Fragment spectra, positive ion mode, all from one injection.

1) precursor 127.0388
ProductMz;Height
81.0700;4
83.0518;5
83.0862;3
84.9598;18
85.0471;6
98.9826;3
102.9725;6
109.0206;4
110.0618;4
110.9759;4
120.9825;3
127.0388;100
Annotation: Unassigned. Eluted at 0.6 min.

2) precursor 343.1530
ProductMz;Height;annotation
105.0318;29;
163.0754;100;C10H11O2+ (C10H12O3 lost)
164.0756;13;
Annotation: [M+H]+ of C20H22O5; a weak lead is Di(propylene glycol) dibenzoate, CC(COCC(C)OC(=O)c1ccccc1)OC(=O)c1ccccc1 or something close to it. A better scan would help confirm this. Estimated probability 0.67. Eluted at 0.6 min.
Structure candidates for C20H22O5 [M+H]+, most likely first: 42% Di(propylene glycol) dibenzoate, CC(COCC(C)OC(=O)c1ccccc1)OC(=O)c1ccccc1; 7% 2-(2-benzoyloxypropoxy)propyl benzoate, CC(COC(=O)c1ccccc1)OCC(C)OC(=O)c1ccccc1; 5% 3-(3-benzoyloxypropoxy)propyl benzoate, O=C(OCCCOCCCOC(=O)c1ccccc1)c1ccccc1; 46% something else

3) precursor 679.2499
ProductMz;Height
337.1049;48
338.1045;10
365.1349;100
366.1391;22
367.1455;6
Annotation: No confident match or formula. Eluted at 0.6 min.

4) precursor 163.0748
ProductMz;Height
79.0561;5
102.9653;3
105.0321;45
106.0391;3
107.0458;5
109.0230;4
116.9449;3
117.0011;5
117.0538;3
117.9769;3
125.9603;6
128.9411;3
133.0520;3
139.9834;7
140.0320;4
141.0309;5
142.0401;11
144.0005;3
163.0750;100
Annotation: Ion formula probably C10H11O2+. A better scan would help confirm this. Eluted at 0.6 min.

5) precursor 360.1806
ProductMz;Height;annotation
105.0336;14;C7H5O+
149.0585;4;C9H9O2+
163.0744;100;C10H11O2+ (C10H15NO3 lost)
164.0783;15;
239.0922;3;
299.1736;3;
358.2575;3;
Annotation: Ion formula C20H26NO5+; adduct and structure open. A better scan would help confirm this. Estimated probability 0.91. Eluted at 0.7 min.

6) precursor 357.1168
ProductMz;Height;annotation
105.0370;3;
121.0152;4;
123.0456;15;
157.0482;4;
160.9821;4;
163.0749;100;C10H11O2+ (C6H10O7 lost)
165.0540;39;C9H9O3+ (C7H12O6 lost)
175.0554;3;
193.9494;4;
204.0937;5;
209.1337;6;
235.1260;4;
247.2515;5;
249.0521;4;
257.0136;3;
258.0168;4;
259.0432;6;C10H11O8+ (C6H10O lost)
264.9919;5;
265.0247;3;
268.9202;3;
271.0918;5;
276.1975;3;
284.9548;3;
285.0700;3;
286.0678;5;
297.0092;3;
313.0535;4;
314.9200;5;
332.8372;3;
339.1072;14;C16H19O8+ (H2O lost)
340.1145;8;
343.1524;7;
355.2761;18;
Annotation: Likely formula C16H20O9 ([M+H]+, ion C16H21O9+). A better scan would help confirm this. Estimated probability 0.71. Eluted at 0.9 min.
Structure candidates for C16H20O9 [M+H]+, most likely first: 15% O=C(CCc1ccc(O)c(O)c1)OC1CC(O)(C(=O)O)CC(O)C1O; 85% something else

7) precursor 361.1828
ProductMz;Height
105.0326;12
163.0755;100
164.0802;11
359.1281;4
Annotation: Ion formula probably C20H26NO5+. The selected precursor is its M+1 isotope peak. Estimated probability 0.69. Eluted at 0.9 min.

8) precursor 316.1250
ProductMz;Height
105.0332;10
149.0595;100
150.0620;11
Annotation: Ion formula probably C18H19O5+. The selected precursor is its M+1 isotope peak. Estimated probability 0.61. Eluted at 1.0 min.

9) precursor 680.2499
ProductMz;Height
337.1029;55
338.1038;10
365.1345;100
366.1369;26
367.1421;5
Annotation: Tentative formulas, best first: C39H38NO10+ (score 0.15, explains 78%). Eluted at 1.3 min.

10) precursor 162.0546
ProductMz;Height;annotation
88.0747;8;
91.0540;12;C7H7+ (C2HNO2 lost)
105.0334;100;C7H5O+ (C2H3NO lost)
116.0519;8;
116.9702;13;
117.0207;14;
129.0240;12;
135.9491;8;
138.0222;13;
138.0473;13;
139.9731;12;
151.0379;13;
153.9558;9;
159.0162;12;
162.0524;47;
Annotation: Likely formula C9H7NO2 ([M+H]+, ion C9H8NO2+). Estimated probability 0.78. Eluted at 1.5 min.
Structure candidates, most likely first: 8% 2-phenyloxazol-5(4H)-one, O=C1CN=C(c2ccccc2)O1 as [M+H]+; 7% 5-phenyl-5H-1,3-oxazol-2-one, O=C1N=CC(c2ccccc2)O1 as [M+H]+; 6% Hippuric acid, O=C(O)CNC(=O)c1ccccc1 as [M+H-H2O]+; 79% something else

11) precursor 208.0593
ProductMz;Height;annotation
105.0329;18;C7H5O+ (C3H5NO3 lost)
107.0859;3;
116.0543;4;
119.0026;4;
125.9920;5;
126.0489;4;
134.0565;6;
139.0315;5;
144.0463;7;
148.0386;7;C8H6NO2+ (C2H4O2 lost)
149.0587;3;
149.0930;3;
150.0651;4;
156.0395;4;
161.9917;4;
162.0559;100;C9H8NO2+ (CH2O2 lost)
163.0555;9;
164.0597;6;
165.0861;3;
166.0596;5;
185.0480;4;
186.9786;3;
190.0493;32;C10H8NO3+ (H2O lost)
195.0477;4;
195.0751;6;
197.0098;7;
204.0561;5;
208.0604;23;precursor
Annotation: Likely formula C10H9NO4 ([M+H]+, ion C10H10NO4+). A better scan would help confirm this. Estimated probability 0.75. Eluted at 1.5 min.

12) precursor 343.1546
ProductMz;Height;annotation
105.0339;24;C7H5O+
163.0747;100;C10H11O2+ (C10H12O3 lost)
164.0805;15;
283.0955;4;
305.9387;3;
341.2788;5;
Annotation: [M+H]+ of C20H22O5; best candidate, uncertain: Di(propylene glycol) dibenzoate, CC(COCC(C)OC(=O)c1ccccc1)OC(=O)c1ccccc1. A better scan would help confirm this. Estimated probability 0.56. Eluted at 1.5 min.
Structure candidates for C20H22O5 [M+H]+, most likely first: 56% Di(propylene glycol) dibenzoate, CC(COCC(C)OC(=O)c1ccccc1)OC(=O)c1ccccc1; 4% 2-(2-benzoyloxypropoxy)propyl benzoate, CC(COC(=O)c1ccccc1)OCC(C)OC(=O)c1ccccc1; 3% 3-(2-benzoyloxypropoxy)propyl benzoate, CC(COCCCOC(=O)c1ccccc1)OC(=O)c1ccccc1; 37% something else

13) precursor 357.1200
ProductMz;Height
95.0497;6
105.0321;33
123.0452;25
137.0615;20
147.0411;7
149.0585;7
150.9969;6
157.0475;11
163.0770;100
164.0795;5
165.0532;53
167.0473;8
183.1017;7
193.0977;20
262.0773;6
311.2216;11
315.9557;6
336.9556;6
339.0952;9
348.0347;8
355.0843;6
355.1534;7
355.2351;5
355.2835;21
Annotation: Ion formula probably C16H21O9+. A better scan would help confirm this. Some main peaks are unassigned, so the spectrum may be mixed. Eluted at 1.6 min.

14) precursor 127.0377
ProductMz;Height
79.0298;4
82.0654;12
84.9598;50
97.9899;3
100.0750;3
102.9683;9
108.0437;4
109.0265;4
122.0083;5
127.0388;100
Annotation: Likely inorganic or metal-containing ion. A better scan would help confirm this. Estimated probability 0.54. Eluted at 1.6 min.

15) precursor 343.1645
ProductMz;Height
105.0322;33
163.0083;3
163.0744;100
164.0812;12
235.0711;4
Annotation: Tentative formulas, best first: C15H29NaO5P+ (score 0.08, explains 64%). Eluted at 1.7 min.

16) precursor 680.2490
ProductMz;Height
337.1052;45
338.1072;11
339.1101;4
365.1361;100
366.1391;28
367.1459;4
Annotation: Tentative formulas, best first: C39H38NO10+ (score 0.24, explains 84%). Eluted at 1.9 min.

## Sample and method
Species: Homo sapiens
Acquired on: impact
Extract: ethanol-water (9:1)
Material: feces
Clinical group: healthy
Method: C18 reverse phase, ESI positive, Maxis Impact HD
Time: day 24
Study: Malawi Legume Study
